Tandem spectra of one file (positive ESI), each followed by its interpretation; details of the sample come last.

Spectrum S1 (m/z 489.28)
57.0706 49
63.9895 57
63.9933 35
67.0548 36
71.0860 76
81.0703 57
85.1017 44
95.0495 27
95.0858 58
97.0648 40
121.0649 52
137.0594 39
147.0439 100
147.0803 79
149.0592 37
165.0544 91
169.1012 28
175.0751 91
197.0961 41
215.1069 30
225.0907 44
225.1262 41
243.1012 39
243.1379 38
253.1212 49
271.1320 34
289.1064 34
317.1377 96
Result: Small ions: 169.1012 C13H13+, 147.0803 C10H11O+, 121.0649 C8H9O+, 97.0648 C6H9O+, 95.0858 C7H11+, 95.0495 C6H7O+, 85.1017 C6H13+, 81.0703 C6H9+, 71.0860 C5H11+, 67.0548 C5H7+. Observed at 6.7 min.

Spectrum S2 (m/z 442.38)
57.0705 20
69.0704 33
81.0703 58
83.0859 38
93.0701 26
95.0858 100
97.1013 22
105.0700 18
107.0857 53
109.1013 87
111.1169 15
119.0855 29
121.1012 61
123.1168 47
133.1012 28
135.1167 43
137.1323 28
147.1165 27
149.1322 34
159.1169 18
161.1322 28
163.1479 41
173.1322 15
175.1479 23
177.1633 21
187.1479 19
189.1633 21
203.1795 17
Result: Small ions: 173.1322 C13H17+, 163.1479 C12H19+, 161.1322 C12H17+, 159.1169 C12H15+, 149.1322 C11H17+, 147.1165 C11H15+, 137.1323 C10H17+, 135.1167 C10H15+, 133.1012 C10H13+, 123.1168 C9H15+, 121.1012 C9H13+, 119.0855 C9H11+, 111.1169 C8H15+, 109.1013 C8H13+, 107.0857 C8H11+, 105.0700 C8H9+, 97.1013 C7H13+, 95.0858 C7H11+, 93.0701 C7H9+, 83.0859 C6H11+, 81.0703 C6H9+, 69.0704 C5H9+, 57.0705 C4H9+. Observed at 6.7 min.

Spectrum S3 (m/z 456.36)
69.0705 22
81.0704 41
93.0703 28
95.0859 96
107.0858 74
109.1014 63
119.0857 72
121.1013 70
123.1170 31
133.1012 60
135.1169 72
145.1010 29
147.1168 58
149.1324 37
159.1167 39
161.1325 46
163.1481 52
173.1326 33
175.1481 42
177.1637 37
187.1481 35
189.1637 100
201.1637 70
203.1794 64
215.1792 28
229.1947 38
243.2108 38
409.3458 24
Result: Small ions: 173.1326 C13H17+, 163.1481 C12H19+, 161.1325 C12H17+, 159.1167 C12H15+, 149.1324 C11H17+, 147.1168 C11H15+, 145.1010 C11H13+, 135.1169 C10H15+, 133.1012 C10H13+, 123.1170 C9H15+, 121.1013 C9H13+, 119.0857 C9H11+, 109.1014 C8H13+, 107.0858 C8H11+, 95.0859 C7H11+, 93.0703 C7H9+, 81.0704 C6H9+, 69.0705 C5H9+. Observed at 6.7 min.

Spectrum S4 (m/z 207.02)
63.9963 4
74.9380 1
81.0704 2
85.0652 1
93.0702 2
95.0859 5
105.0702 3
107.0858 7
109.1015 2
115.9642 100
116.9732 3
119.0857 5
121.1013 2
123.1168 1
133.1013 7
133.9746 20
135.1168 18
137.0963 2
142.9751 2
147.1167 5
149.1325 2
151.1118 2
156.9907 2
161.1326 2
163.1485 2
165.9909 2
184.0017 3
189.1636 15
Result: Unknown. Observed at 6.7 min.

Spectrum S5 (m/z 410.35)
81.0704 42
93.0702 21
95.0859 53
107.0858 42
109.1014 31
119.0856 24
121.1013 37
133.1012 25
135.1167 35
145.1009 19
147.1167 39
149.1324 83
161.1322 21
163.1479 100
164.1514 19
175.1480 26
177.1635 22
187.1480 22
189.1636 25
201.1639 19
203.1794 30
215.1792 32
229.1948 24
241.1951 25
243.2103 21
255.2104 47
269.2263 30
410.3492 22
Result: The ion is C29H45O+. What was isolated is the M+1 isotope of that ion. Estimated probability 0.92. Observed at 6.7 min.

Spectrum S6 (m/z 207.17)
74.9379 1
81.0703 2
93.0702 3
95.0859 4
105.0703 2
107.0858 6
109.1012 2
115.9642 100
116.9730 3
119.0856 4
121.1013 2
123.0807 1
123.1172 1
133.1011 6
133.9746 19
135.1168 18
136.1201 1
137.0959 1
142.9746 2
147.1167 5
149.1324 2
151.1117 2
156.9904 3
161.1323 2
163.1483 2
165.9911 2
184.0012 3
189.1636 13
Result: Unassigned. Observed at 6.7 min.

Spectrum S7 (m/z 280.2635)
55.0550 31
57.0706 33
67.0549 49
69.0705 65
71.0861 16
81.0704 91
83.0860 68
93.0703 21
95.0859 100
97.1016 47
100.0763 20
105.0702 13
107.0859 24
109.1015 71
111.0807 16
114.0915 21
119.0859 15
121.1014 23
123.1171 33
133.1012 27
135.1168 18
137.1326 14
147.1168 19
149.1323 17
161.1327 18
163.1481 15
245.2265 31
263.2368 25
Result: Small ions: 163.1481 C12H19+, 149.1323 C11H17+, 137.1326 C10H17+, 135.1168 C10H15+, 123.1171 C9H15+, 121.1014 C9H13+, 114.0915 C6H12NO+, 111.0807 C7H11O+, 109.1015 C8H13+, 107.0859 C8H11+, 100.0763 C5H10NO+, 97.1016 C7H13+, 95.0859 C7H11+, 93.0703 C7H9+, 83.0860 C6H11+, 81.0704 C6H9+, 71.0861 C5H11+, 69.0705 C5H9+, 67.0549 C5H7+. Observed at 6.7 min.

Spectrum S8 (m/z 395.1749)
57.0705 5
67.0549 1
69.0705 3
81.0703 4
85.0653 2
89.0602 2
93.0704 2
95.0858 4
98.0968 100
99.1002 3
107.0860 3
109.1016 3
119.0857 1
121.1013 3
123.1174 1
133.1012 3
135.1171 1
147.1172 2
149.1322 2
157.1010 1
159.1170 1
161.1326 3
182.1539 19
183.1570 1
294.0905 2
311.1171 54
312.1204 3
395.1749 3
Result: Small ions: 98.0968 C6H12N+, 57.0705 C4H9+. Observed at 6.7 min.

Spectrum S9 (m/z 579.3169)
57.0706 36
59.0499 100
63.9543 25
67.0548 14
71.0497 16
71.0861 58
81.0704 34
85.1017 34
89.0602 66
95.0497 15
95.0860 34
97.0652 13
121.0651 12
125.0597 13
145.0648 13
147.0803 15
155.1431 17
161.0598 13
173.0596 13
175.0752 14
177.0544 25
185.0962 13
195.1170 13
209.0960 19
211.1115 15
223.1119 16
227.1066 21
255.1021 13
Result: Small ions: 155.1431 C10H19O+, 147.0803 C10H11O+, 125.0597 C7H9O2+, 121.0651 C8H9O+, 97.0652 C6H9O+, 95.0860 C7H11+, 95.0497 C6H7O+, 89.0602 C4H9O2+, 85.1017 C6H13+, 81.0704 C6H9+, 71.0861 C5H11+, 71.0497 C4H7O+, 67.0548 C5H7+. Observed at 6.7 min.

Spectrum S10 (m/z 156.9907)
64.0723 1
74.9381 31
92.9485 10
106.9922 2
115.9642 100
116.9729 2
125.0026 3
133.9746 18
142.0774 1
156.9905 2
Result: Reads as inorganic or metal-containing ion. Estimated probability 0.80. Observed at 6.8 min.

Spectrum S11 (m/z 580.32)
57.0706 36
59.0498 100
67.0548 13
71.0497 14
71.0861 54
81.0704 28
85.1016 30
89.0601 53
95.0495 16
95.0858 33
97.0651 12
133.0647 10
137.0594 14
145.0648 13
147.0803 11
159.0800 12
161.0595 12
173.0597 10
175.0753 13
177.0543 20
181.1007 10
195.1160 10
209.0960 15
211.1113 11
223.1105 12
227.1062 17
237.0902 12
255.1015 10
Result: Small ions: 147.0803 C10H11O+, 97.0651 C6H9O+, 95.0858 C7H11+, 95.0495 C6H7O+, 89.0601 C4H9O2+, 85.1016 C6H13+, 81.0704 C6H9+, 71.0861 C5H11+, 71.0497 C4H7O+, 67.0548 C5H7+. Observed at 6.8 min.

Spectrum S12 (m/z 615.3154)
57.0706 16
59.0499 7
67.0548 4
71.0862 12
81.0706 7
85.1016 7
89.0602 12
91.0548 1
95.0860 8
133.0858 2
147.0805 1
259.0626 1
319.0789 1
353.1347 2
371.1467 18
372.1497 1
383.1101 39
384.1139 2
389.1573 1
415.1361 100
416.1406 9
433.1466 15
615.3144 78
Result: Small ions: 95.0860 C7H11+, 89.0602 C4H9O2+, 85.1016 C6H13+, 71.0862 C5H11+. Observed at 6.8 min.

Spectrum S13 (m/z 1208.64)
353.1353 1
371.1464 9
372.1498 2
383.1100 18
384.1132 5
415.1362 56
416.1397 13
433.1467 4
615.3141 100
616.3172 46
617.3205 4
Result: Best ion formula, uncertain: C66H88N8NaO12+. What was isolated is the M+1 isotope of that ion. Observed at 6.8 min.

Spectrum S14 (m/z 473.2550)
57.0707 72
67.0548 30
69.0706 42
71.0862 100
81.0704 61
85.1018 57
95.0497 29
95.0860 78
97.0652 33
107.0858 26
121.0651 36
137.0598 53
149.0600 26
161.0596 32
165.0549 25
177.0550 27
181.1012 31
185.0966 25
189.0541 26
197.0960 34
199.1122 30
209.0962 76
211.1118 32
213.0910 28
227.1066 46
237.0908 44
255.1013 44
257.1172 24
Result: Small ions: 121.0651 C8H9O+, 107.0858 C8H11+, 97.0652 C6H9O+, 95.0860 C7H11+, 95.0497 C6H7O+, 85.1018 C6H13+, 81.0704 C6H9+, 71.0862 C5H11+, 67.0548 C5H7+. Observed at 6.8 min.

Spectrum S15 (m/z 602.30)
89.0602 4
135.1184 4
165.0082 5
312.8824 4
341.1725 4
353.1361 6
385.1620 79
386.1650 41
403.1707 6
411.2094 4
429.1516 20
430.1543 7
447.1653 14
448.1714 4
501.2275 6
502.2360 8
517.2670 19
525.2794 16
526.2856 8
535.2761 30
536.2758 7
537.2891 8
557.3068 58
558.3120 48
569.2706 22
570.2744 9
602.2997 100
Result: Small ions: 89.0602 C4H9O2+. Observed at 6.8 min.

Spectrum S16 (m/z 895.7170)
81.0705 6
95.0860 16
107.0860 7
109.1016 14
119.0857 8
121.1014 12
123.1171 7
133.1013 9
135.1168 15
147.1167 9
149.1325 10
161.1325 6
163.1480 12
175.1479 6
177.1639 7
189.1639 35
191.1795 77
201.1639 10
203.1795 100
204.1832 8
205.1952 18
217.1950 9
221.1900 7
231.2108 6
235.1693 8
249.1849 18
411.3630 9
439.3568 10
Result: Small ions: 163.1480 C12H19+, 161.1325 C12H17+, 149.1325 C11H17+, 147.1167 C11H15+, 135.1168 C10H15+, 133.1013 C10H13+, 123.1171 C9H15+, 121.1014 C9H13+, 119.0857 C9H11+, 109.1016 C8H13+, 107.0860 C8H11+, 95.0860 C7H11+, 81.0705 C6H9+. Observed at 6.8 min.

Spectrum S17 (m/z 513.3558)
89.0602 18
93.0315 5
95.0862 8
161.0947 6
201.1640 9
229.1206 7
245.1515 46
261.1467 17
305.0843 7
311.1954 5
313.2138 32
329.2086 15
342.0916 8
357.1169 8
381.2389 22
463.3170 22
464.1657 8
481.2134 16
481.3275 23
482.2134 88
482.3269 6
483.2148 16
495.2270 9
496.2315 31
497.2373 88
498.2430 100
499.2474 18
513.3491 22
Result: Small ions: 95.0862 C7H11+, 89.0602 C4H9O2+. Observed at 6.8 min.

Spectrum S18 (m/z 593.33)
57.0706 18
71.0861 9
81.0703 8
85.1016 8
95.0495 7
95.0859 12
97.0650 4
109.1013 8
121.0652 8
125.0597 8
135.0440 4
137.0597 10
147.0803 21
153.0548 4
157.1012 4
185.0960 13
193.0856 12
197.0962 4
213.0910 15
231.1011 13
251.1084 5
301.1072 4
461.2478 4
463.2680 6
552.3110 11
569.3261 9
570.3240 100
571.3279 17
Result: Small ions: 125.0597 C7H9O2+, 121.0652 C8H9O+, 109.1013 C8H13+, 95.0859 C7H11+, 95.0495 C6H7O+, 85.1016 C6H13+, 81.0703 C6H9+, 71.0861 C5H11+. Observed at 6.8 min.

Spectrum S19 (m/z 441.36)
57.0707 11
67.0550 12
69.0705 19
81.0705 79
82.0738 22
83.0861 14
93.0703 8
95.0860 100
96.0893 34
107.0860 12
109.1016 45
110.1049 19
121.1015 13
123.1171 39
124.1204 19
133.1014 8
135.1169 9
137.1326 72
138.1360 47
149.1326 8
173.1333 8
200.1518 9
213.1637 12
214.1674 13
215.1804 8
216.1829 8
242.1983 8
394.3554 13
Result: Small ions: 173.1333 C13H17+, 149.1326 C11H17+, 137.1326 C10H17+, 135.1169 C10H15+, 133.1014 C10H13+, 123.1171 C9H15+, 121.1015 C9H13+, 109.1016 C8H13+, 107.0860 C8H11+, 95.0860 C7H11+, 93.0703 C7H9+, 83.0861 C6H11+, 81.0705 C6H9+, 69.0705 C5H9+. Observed at 6.8 min.

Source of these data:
Organism or sample type: Euphorbiaceae
MS platform: Q-Exactive Plus
Preparation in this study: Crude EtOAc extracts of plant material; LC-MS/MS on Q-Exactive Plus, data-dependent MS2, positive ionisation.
Method: Q-Exactive Plus, ddMS2, positive mode
Material: plant crude extract
Setting: New Caledonia
Extract: ethyl acetate
Dataset: New Caledonian Euphorbiaceae part2
Repository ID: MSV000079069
